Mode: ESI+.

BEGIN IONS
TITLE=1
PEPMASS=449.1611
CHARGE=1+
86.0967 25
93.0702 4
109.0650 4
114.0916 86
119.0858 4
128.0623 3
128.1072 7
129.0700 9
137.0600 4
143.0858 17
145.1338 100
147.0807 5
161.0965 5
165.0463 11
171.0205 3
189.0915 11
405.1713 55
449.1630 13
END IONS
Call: Tentative composition C20H31Cl2N2O5+. Confidence 0.64. tR 5.8 min.
Peak assignments: m/z 86.0967 C5H12N+; m/z 114.0916 C6H12NO+; m/z 119.0858 C9H11+; m/z 128.1072 C7H14NO+; m/z 129.0700 C10H9+; m/z 143.0858 C11H11+; m/z 145.1338 C7H17N2O+; m/z 147.0807 C10H11O+; m/z 161.0965 C11H13O+; m/z 165.0463 C10H10Cl+; m/z 189.0915 C12H13O2+; m/z 405.1713 C19H31Cl2N2O3+ (loss of CO2); m/z 449.1630 C20H31Cl2N2O5+ precursor

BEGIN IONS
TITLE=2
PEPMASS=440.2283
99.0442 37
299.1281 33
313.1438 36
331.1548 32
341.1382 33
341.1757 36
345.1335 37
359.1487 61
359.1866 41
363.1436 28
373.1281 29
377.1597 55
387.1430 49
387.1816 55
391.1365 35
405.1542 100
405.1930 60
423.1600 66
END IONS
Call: Ion C22H34NO8+, likely [M+NH4]+ of C22H30O8; structure open. Confidence 0.94. tR 5.8 min.
Peak assignments: m/z 99.0442 C5H7O2+; m/z 313.1438 C19H21O4+ (loss of C3H13NO4); m/z 331.1548 C19H23O5+ (loss of C3H11NO3); m/z 341.1382 C20H21O5+ (loss of C2H13NO3); m/z 341.1757 C21H25O4+ (loss of CH9NO4); m/z 345.1335 C19H21O6+ (loss of C3H13NO2); m/z 359.1487 C20H23O6+ (loss of C2H11NO2); m/z 359.1866 C21H27O5+ (loss of CH7NO3); m/z 363.1436 C19H23O7+ (loss of C3H11NO); m/z 377.1597 C20H25O7+ (loss of C2H9NO); m/z 387.1816 C22H27O6+ (loss of 2 H2O + NH3)

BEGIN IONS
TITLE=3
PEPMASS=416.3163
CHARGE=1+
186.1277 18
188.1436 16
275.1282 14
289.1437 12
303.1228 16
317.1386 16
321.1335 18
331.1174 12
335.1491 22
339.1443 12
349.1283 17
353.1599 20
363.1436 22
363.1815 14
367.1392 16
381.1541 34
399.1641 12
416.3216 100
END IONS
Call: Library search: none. No formula scored well. tR 5.9 min.

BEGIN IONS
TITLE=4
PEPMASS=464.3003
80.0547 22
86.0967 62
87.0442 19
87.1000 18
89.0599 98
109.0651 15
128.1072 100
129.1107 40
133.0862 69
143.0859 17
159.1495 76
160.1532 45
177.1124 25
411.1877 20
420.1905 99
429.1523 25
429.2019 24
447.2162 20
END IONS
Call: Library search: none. No formula scored well. Small ions: 159.1495 C8H19N2O+, 143.0859 C11H11+, 128.1072 C7H14NO+, 109.0651 C7H9O+, 89.0599 C4H9O2+, 87.0442 C4H7O2+, 86.0967 C5H12N+. tR 5.9 min.

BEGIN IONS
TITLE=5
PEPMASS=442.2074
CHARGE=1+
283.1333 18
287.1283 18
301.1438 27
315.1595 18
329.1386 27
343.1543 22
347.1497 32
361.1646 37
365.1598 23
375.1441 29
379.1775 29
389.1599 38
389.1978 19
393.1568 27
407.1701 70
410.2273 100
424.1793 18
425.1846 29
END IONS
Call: Ion C21H32NO9+, likely [M+NH4]+ of C21H28O9; structure open. Confidence 0.96. tR 6.1 min.
Peak assignments: m/z 283.1333 C18H19O3+ (loss of C3H13NO6); m/z 301.1438 C18H21O4+ (loss of C3H11NO5); m/z 315.1595 C19H23O4+ (loss of C2H9NO5); m/z 329.1386 C19H21O5+ (loss of C2H11NO4); m/z 343.1543 C20H23O5+ (loss of CH9NO4); m/z 347.1497 C19H23O6+ (loss of C2H9NO3); m/z 361.1646 C20H25O6+ (loss of CH7NO3); m/z 365.1598 C19H25O7+ (loss of C2H7NO2); m/z 375.1441 C20H23O7+ (loss of CH9NO2); m/z 389.1599 C21H25O7+ (loss of 2 H2O + NH3); m/z 407.1701 C21H27O8+ (loss of H2O + NH3)

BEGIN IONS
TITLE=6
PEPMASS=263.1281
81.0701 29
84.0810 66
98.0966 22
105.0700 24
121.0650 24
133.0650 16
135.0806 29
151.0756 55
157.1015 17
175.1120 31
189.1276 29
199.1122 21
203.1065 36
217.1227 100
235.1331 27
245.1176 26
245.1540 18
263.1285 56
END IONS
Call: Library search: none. No formula scored well. Neutral losses: CO to 235.1331, CH2O2 to 217.1227, C2H4O2 to 203.1065, C2H2O3 to 189.1276. Small ions: 157.1015 C12H13+, 151.0756 C9H11O2+, 135.0806 C9H11O+, 121.0650 C8H9O+, 105.0700 C8H9+, 98.0966 C6H12N+, 84.0810 C5H10N+, 81.0701 C6H9+. tR 6.2 min.

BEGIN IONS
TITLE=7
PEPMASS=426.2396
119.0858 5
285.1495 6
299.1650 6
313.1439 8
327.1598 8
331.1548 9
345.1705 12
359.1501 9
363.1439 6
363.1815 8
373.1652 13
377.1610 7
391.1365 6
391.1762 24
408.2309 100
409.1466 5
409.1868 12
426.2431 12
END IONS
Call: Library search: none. Formula candidates: C22H37NO5P+ (score 0.67, explains 53%). The first would be C22H36NO5P as [M+H]+. Assuming C22H37NO5P+: fragment formulas: 408.2309 C22H35NO4P+, 119.0858 C9H11+. tR 6.3 min.

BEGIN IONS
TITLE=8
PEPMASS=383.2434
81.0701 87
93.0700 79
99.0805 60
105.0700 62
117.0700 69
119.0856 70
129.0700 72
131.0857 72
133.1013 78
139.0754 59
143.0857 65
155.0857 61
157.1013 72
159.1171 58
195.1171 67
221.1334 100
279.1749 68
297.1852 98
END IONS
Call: Ion C21H35O6+, likely [M+H]+ of C21H34O6; structure open. Confidence 0.98. tR 6.4 min.
Structure candidates for C21H34O6 [M+H]+, most likely first: COC(=O)CCCC=CCC1C(O)CC(O)C1C=CC(O)CCCC(C)=O 0.10; something else 0.90
Peak assignments: m/z 81.0701 C6H9+; m/z 93.0700 C7H9+; m/z 99.0805 C6H11O+; m/z 105.0700 C8H9+; m/z 117.0700 C9H9+; m/z 119.0856 C9H11+; m/z 129.0700 C10H9+; m/z 131.0857 C10H11+; m/z 139.0754 C8H11O2+; m/z 143.0857 C11H11+; m/z 155.0857 C12H11+; m/z 157.1013 C12H13+; m/z 159.1171 C12H15+; m/z 195.1171 C15H15+ (loss of C6H20O6); m/z 279.1749 C20H23O+ (loss of CH12O5); m/z 297.1852 C20H25O2+ (loss of CH10O4)

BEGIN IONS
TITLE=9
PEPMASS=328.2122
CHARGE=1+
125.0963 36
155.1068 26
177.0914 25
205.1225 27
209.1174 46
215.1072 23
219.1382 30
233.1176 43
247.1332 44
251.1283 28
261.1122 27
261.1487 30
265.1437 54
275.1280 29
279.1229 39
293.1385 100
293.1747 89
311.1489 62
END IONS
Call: Ion C17H30NO5+, likely [M+NH4]+ of C17H26O5; structure open. Confidence 0.95. tR 6.5 min.
Peak assignments: m/z 125.0963 C8H13O+; m/z 155.1068 C9H15O2+ (loss of C8H15NO3); m/z 177.0914 C11H13O2+ (loss of C6H17NO3); m/z 209.1174 C12H17O3+ (loss of C5H13NO2); m/z 215.1072 C14H15O2+ (loss of C3H15NO3); m/z 219.1382 C14H19O2+ (loss of C3H11NO3); m/z 233.1176 C14H17O3+ (loss of C3H13NO2); m/z 247.1332 C15H19O3+ (loss of C2H11NO2); m/z 251.1283 C14H19O4+ (loss of C3H11NO); m/z 261.1487 C16H21O3+ (loss of CH9NO2); m/z 265.1437 C15H21O4+ (loss of C2H9NO); m/z 293.1747 C17H25O4+ (loss of H2O + NH3)

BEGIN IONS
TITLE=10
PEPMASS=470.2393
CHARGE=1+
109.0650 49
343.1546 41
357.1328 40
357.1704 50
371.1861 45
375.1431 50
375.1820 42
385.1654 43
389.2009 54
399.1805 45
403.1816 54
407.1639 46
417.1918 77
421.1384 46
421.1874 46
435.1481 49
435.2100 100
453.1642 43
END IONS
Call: Ion C23H36NO9+, likely [M+NH4]+ of C23H32O9; structure open. Confidence 0.94. tR 6.7 min.
Peak assignments: m/z 109.0650 C7H9O+; m/z 343.1546 C20H23O5+ (loss of C3H13NO4); m/z 357.1328 C20H21O6+ (loss of C3H15NO3); m/z 357.1704 C21H25O5+ (loss of C2H11NO4); m/z 371.1861 C22H27O5+ (loss of CH9NO4); m/z 385.1654 C22H25O6+ (loss of CH11NO3); m/z 399.1805 C23H27O6+ (loss of H9NO3); m/z 417.1918 C23H29O7+ (loss of 2 H2O + NH3); m/z 421.1874 C22H29O8+ (loss of CH7NO)

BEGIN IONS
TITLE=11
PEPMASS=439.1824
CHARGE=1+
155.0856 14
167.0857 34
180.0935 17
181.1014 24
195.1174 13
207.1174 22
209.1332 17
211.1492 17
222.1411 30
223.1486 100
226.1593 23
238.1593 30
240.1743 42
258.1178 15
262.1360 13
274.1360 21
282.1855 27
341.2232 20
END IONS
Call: Reads as calcium adduct ion (CaC13H34N3O9Na+). Confidence 0.54. tR 6.9 min.

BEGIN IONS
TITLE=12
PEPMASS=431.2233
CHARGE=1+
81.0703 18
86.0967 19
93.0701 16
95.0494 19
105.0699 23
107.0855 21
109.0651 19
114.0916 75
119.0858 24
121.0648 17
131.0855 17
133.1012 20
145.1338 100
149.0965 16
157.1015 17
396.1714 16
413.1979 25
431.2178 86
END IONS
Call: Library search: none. No formula scored well. Small ions: 157.1015 C12H13+, 149.0965 C10H13O+, 145.1338 C7H17N2O+, 131.0855 C10H11+, 121.0648 C8H9O+, 119.0858 C9H11+, 114.0916 C6H12NO+, 109.0651 C7H9O+, 107.0855 C8H11+, 105.0699 C8H9+, 95.0494 C6H7O+, 93.0701 C7H9+, 86.0967 C5H12N+, 81.0703 C6H9+. tR 7.0 min.

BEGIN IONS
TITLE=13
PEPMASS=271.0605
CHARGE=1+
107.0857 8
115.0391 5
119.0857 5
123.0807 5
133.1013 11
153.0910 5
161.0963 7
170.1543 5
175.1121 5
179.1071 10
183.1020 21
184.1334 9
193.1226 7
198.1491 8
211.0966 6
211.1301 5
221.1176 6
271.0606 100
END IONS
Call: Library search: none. No formula scored well. Small ions: 115.0391 C5H7O3+. tR 7.1 min.

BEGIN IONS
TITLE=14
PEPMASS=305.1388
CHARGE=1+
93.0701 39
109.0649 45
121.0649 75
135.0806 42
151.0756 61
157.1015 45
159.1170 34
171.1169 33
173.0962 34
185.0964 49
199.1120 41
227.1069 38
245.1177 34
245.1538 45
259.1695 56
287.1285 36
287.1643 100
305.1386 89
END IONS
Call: The ion is C17H21O5+. Confidence 1.00. tR 7.4 min.
Peak assignments: m/z 93.0701 C7H9+; m/z 109.0649 C7H9O+ (loss of C10H12O4); m/z 121.0649 C8H9O+ (loss of C9H12O4); m/z 135.0806 C9H11O+ (loss of C8H10O4); m/z 151.0756 C9H11O2+ (loss of C8H10O3); m/z 157.1015 C12H13+ (loss of C5H8O5); m/z 159.1170 C12H15+ (loss of C5H6O5); m/z 171.1169 C13H15+ (loss of C4H6O5); m/z 173.0962 C12H13O+ (loss of C5H8O4); m/z 185.0964 C13H13O+ (loss of C4H8O4); m/z 199.1120 C14H15O+ (loss of C3H6O4); m/z 227.1069 C15H15O2+ (loss of C2H6O3); m/z 245.1177 C15H17O3+ (loss of C2H4O2); m/z 287.1285 C17H19O4+ (loss of H2O); m/z 305.1386 C17H21O5+ precursor

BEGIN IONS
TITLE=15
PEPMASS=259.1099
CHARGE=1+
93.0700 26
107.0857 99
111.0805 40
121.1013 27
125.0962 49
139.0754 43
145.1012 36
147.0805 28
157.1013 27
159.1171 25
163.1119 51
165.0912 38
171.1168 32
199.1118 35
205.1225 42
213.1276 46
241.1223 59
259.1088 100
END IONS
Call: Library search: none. No formula scored well. Small ions: 171.1168 C13H15+, 165.0912 C10H13O2+, 163.1119 C11H15O+, 159.1171 C12H15+, 157.1013 C12H13+, 139.0754 C8H11O2+, 125.0962 C8H13O+, 111.0805 C7H11O+, 107.0857 C8H11+, 93.0700 C7H9+. tR 7.5 min.

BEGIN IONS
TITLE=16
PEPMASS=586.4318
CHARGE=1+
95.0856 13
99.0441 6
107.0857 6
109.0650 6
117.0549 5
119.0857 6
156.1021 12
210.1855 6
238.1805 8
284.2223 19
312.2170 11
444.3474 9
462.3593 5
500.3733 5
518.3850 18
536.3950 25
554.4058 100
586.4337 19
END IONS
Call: Ion C32H60NO8+, likely [M+H]+ of C32H59NO8; structure open. Confidence 0.85. tR 7.5 min.
Peak assignments: m/z 95.0856 C7H11+; m/z 99.0441 C5H7O2+; m/z 107.0857 C8H11+; m/z 109.0650 C7H9O+; m/z 117.0549 C5H9O3+; m/z 119.0857 C9H11+; m/z 156.1021 C8H14NO2+; m/z 210.1855 C13H24NO+; m/z 238.1805 C14H24NO2+; m/z 284.2223 C16H30NO3+; m/z 312.2170 C17H30NO4+; m/z 500.3733 C31H50NO4+ (loss of CH10O4); m/z 518.3850 C31H52NO5+ (loss of CH8O3); m/z 536.3950 C31H54NO6+ (loss of CH6O2); m/z 554.4058 C31H56NO7+ (loss of CH4O); m/z 586.4337 C32H60NO8+ precursor

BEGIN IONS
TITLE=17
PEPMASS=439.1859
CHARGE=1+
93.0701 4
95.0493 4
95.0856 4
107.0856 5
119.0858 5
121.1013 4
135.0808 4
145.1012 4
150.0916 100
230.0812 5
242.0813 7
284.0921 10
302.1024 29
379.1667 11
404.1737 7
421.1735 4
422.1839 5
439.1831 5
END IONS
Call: Tentative composition C24H27N2O6+. Confidence 0.75. tR 7.6 min.
Peak assignments: m/z 93.0701 C7H9+; m/z 95.0493 C6H7O+; m/z 107.0856 C8H11+; m/z 119.0858 C9H11+; m/z 135.0808 C9H11O+; m/z 150.0916 C9H12NO+; m/z 230.0812 C13H12NO3+; m/z 242.0813 C14H12NO3+ (loss of C10H15NO3); m/z 284.0921 C16H14NO4+ (loss of C8H13NO2); m/z 302.1024 C16H16NO5+ (loss of C8H11NO); m/z 379.1667 C22H23N2O4+ (loss of C2H4O2); m/z 439.1831 C24H27N2O6+ precursor

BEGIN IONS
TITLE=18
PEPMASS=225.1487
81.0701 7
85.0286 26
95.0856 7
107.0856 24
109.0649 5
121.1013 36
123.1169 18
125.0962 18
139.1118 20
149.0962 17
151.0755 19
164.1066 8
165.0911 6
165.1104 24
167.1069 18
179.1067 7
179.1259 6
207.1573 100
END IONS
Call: Ion C13H21O3+, likely [M+H]+ of C13H20O3; structure open. Confidence 0.93. tR 7.8 min.
Peak assignments: m/z 81.0701 C6H9+ (loss of C7H12O3); m/z 85.0286 C4H5O2+ (loss of C9H16O); m/z 95.0856 C7H11+ (loss of C6H10O3); m/z 107.0856 C8H11+ (loss of C5H10O3); m/z 109.0649 C7H9O+ (loss of C6H12O2); m/z 123.1169 C9H15+ (loss of C4H6O3); m/z 125.0962 C8H13O+ (loss of C5H8O2); m/z 139.1118 C9H15O+ (loss of C4H6O2); m/z 149.0962 C10H13O+ (loss of C3H8O2); m/z 151.0755 C9H11O2+ (loss of C4H10O); m/z 165.0911 C10H13O2+ (loss of C3H8O); m/z 167.1069 C10H15O2+ (loss of C3H6O); m/z 179.1067 C11H15O2+ (loss of C2H6O)

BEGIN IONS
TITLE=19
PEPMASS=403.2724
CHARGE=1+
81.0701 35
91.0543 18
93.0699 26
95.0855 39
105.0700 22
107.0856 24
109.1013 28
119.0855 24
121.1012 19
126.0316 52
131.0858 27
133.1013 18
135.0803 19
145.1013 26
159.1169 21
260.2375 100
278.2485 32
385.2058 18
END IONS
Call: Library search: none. No formula scored well. Small ions: 159.1169 C12H15+, 135.0803 C9H11O+, 131.0858 C10H11+, 119.0855 C9H11+, 109.1013 C8H13+, 107.0856 C8H11+, 105.0700 C8H9+, 95.0855 C7H11+, 93.0699 C7H9+, 91.0543 C7H7+, 81.0701 C6H9+. tR 7.9 min.

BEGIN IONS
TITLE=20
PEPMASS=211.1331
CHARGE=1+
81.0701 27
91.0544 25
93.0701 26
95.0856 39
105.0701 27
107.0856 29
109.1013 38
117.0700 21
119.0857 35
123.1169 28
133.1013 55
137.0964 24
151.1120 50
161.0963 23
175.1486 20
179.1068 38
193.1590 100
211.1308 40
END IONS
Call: The ion is C12H19O3+. Confidence 0.99. tR 7.9 min.
Peak assignments: m/z 81.0701 C6H9+ (loss of C6H10O3); m/z 91.0544 C7H7+ (loss of C5H12O3); m/z 93.0701 C7H9+ (loss of C5H10O3); m/z 95.0856 C7H11+ (loss of C5H8O3); m/z 105.0701 C8H9+ (loss of C4H10O3); m/z 107.0856 C8H11+ (loss of C4H8O3); m/z 109.1013 C8H13+ (loss of C4H6O3); m/z 117.0700 C9H9+ (loss of C3H10O3); m/z 119.0857 C9H11+ (loss of C3H8O3); m/z 123.1169 C9H15+ (loss of C3H4O3); m/z 137.0964 C9H13O+ (loss of C3H6O2); m/z 151.1120 C10H15O+ (loss of C2H4O2); m/z 161.0963 C11H13O+ (loss of CH6O2); m/z 179.1068 C11H15O2+ (loss of CH4O); m/z 211.1308 C12H19O3+ precursor

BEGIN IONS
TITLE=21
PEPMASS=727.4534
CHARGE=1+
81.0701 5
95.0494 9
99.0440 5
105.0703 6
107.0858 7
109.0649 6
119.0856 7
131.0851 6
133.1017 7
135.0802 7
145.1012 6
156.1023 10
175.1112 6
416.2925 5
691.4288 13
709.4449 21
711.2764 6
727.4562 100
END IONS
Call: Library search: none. No formula scored well. Small ions: 156.1023 C8H14NO2+, 135.0802 C9H11O+, 119.0856 C9H11+, 109.0649 C7H9O+, 107.0858 C8H11+, 105.0703 C8H9+, 99.0440 C5H7O2+, 95.0494 C6H7O+, 81.0701 C6H9+. tR 8.1 min.

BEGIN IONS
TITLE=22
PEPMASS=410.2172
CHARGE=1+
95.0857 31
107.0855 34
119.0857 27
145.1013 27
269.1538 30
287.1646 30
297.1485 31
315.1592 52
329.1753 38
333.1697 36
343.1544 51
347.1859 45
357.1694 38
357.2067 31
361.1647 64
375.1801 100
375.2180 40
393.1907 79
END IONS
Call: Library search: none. Formula candidates: C21H32NO7+ (score 0.85, explains 91%). The first would be C21H28O7 as [M+NH4]+. Assuming C21H32NO7+: assigned ions: 393.1907 C21H29O7+, 375.1801 C21H27O6+, 361.1647 C20H25O6+, 357.1694 C21H25O5+, 347.1859 C20H27O5+, 343.1544 C20H23O5+, 333.1697 C19H25O5+, 329.1753 C20H25O4+, 315.1592 C19H23O4+, 297.1485 C19H21O3+, 287.1646 C18H23O3+, 269.1538 C18H21O2+, 119.0857 C9H11+, 107.0855 C8H11+, 95.0857 C7H11+. Neutral losses: NH3 to 393.1907, H2O + NH3 to 375.1801. tR 8.1 min.

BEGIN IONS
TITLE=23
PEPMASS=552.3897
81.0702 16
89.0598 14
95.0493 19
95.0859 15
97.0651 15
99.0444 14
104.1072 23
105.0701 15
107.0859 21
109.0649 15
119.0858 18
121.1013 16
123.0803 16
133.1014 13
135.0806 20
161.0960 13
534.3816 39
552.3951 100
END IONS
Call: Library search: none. No formula scored well. Small ions: 161.0960 C11H13O+, 135.0806 C9H11O+, 123.0803 C8H11O+, 119.0858 C9H11+, 109.0649 C7H9O+, 107.0859 C8H11+, 105.0701 C8H9+, 104.1072 C5H14NO+, 99.0444 C5H7O2+, 97.0651 C6H9O+, 95.0859 C7H11+, 95.0493 C6H7O+, 89.0598 C4H9O2+, 81.0702 C6H9+. tR 8.1 min.

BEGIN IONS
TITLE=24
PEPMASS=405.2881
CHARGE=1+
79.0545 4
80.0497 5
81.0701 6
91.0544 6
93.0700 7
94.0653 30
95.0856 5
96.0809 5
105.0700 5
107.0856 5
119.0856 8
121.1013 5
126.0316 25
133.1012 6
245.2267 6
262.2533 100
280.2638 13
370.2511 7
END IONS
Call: Tentative composition C20H42N2O4P+. Confidence 0.54. tR 8.1 min.
Structure candidates for C20H41N2O4P [M+H]+, most likely first: CCCCCCCCCC=CCCC=CC(O)C(N)COP(=O)(O)CCN (in silico) 0.13; something else 0.87
Peak assignments: m/z 79.0545 C6H7+; m/z 80.0497 C5H6N+; m/z 81.0701 C6H9+; m/z 91.0544 C7H7+; m/z 93.0700 C7H9+; m/z 94.0653 C6H8N+; m/z 95.0856 C7H11+; m/z 96.0809 C6H10N+; m/z 105.0700 C8H9+; m/z 107.0856 C8H11+; m/z 119.0856 C9H11+; m/z 126.0316 C2H9NO3P+; m/z 245.2267 C18H29+ (loss of C2H13N2O4P); m/z 262.2533 C18H32N+ (loss of C2H10NO4P); m/z 280.2638 C18H34NO+ (loss of C2H8NO3P); m/z 370.2511 C20H37NO3P+ (loss of H2O + NH3)

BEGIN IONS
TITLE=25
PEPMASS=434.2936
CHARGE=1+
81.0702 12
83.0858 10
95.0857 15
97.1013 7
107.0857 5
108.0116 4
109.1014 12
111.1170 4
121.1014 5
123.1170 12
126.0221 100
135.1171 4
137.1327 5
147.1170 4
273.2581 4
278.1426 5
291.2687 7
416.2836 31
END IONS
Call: Tentatively the lipid FA 20:1;O amide of taurine (C22H43NO5S, [M+H]+). Confidence 0.78. tR 8.2 min.
Peak assignments: m/z 81.0702 C6H9+; m/z 83.0858 C6H11+; m/z 95.0857 C7H11+; m/z 97.1013 C7H13+; m/z 107.0857 C8H11+; m/z 109.1014 C8H13+; m/z 111.1170 C8H15+; m/z 123.1170 C9H15+; m/z 126.0221 C2H8NO3S+; m/z 137.1327 C10H17+; m/z 273.2581 C20H33+ (loss of C2H11NO5S); m/z 278.1426 C12H24NO4S+ (loss of C10H20O); m/z 291.2687 C20H35O+ (loss of C2H9NO4S); m/z 416.2836 C22H42NO4S+ (loss of H2O)

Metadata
Source given for the study: Ocean Environmental Samples
MS platform: Q Exactive
Setting: ocean, CCE P2107 cruise
Method: Q Exactive
Data set: 220420 CCEP2107JA EnvMetabOrbi
Repository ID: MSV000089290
